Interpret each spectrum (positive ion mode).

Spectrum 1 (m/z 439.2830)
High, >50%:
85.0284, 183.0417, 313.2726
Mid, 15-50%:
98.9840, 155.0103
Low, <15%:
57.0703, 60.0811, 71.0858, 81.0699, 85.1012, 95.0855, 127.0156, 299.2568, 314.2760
[M+H]+ of C21H43O7P; a weak lead is CCCCCCCCCCCCCCCC(=O)OCC(O)COP(=O)(O)OCC or something close to it. Likely class: Glycerophospholipids. Retention 299 s.
Chance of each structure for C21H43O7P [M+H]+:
CCCCCCCCCCCCCCCC(=O)OCC(O)COP(=O)(O)OCC, p=37%
CCCCCCCCCCCCCCCC(=O)OCC(O)COP(=O)(OC)OC, p=7%
none of these, p=56%

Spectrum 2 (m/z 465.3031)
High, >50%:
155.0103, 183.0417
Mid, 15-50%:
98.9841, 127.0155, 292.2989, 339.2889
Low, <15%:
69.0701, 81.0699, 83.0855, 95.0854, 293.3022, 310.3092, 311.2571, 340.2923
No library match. No confident formula. By mass alone: 95.0854 C7H11+, 83.0855 C6H11+, 69.0701 C5H9+. Retention 317 s.

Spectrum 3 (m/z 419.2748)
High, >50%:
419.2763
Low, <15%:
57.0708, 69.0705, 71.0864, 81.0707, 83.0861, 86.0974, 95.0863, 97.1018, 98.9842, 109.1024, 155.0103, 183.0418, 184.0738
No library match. No confident formula. By mass alone: 86.0974 C5H12N+, 81.0707 C6H9+, 71.0864 C5H11+. Retention 329 s.

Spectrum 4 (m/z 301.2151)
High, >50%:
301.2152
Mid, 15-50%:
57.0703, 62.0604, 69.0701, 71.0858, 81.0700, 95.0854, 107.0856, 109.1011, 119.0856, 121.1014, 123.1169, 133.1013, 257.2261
Peaks explained: 257.2261 C19H29+, 123.1169 C9H15+, 109.1011 C8H13+, 95.0854 C7H11+, 81.0700 C6H9+, 57.0703 C4H9+. Ion formula probably C20H29O2+. Retention 339 s.

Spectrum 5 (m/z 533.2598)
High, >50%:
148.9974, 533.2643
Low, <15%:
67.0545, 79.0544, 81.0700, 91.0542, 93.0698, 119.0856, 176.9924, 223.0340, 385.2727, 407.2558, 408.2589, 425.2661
Ion C27H43NaO7P+, likely [M+Na]+ of C27H43O7P; structure open. Retention 348 s.
Chance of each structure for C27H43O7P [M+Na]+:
CCC=CCC=CCC=CCC=CCC=CCC=CCCC(=O)OCC(O)COP(=O)(O)OCC (in silico), p=19%
CCC=CCC=CCC=CCC=CCC=CCC=CCCC(=O)OCC(O)COP(=O)(OC)OC, p=3%
none of these, p=78%

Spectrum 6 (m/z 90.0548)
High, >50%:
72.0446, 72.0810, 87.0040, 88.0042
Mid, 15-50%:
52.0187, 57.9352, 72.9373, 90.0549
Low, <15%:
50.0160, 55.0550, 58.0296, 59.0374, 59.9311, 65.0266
Peaks explained: 72.0446 C3H6NO+, 58.0296 C2H4NO+. Ion C3H8NO2+, likely [M+H]+ of C3H7NO2; structure open. Some main peaks are unassigned, so the spectrum may be mixed. Retention 383 s.

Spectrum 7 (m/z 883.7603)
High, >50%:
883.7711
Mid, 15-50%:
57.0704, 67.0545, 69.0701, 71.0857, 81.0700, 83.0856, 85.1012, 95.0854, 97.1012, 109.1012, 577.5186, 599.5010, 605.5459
Ion formula probably C55H102NaO6+. Retention 445 s.

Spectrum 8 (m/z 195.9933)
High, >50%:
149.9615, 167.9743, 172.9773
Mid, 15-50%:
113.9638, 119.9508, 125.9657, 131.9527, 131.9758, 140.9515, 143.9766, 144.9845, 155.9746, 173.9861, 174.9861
Likely inorganic or metal-containing ion. Retention 502 s.

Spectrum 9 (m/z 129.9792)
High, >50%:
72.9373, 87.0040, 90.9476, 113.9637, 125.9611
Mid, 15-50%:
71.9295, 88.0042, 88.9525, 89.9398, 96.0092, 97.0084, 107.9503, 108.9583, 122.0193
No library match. No confident formula. Retention 502 s.

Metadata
Organism or sample type: Mus musculus
Acquired on: Q-Exactive
Preparation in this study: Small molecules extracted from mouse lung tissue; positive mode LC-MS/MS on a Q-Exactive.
Time: 4 weeks
Material: lung tissue
Medium: high-fat diet
Method: positive mode LC-MS/MS, Q-Exactive
Latitude and longitude as deposited: 32.84 N, 117.26 W
Genotype: LDLR knockout
Setting: On counter
Treatment: air control
Title: Mouse Lung Tissue Extract
Keywords: Mouse, Lung
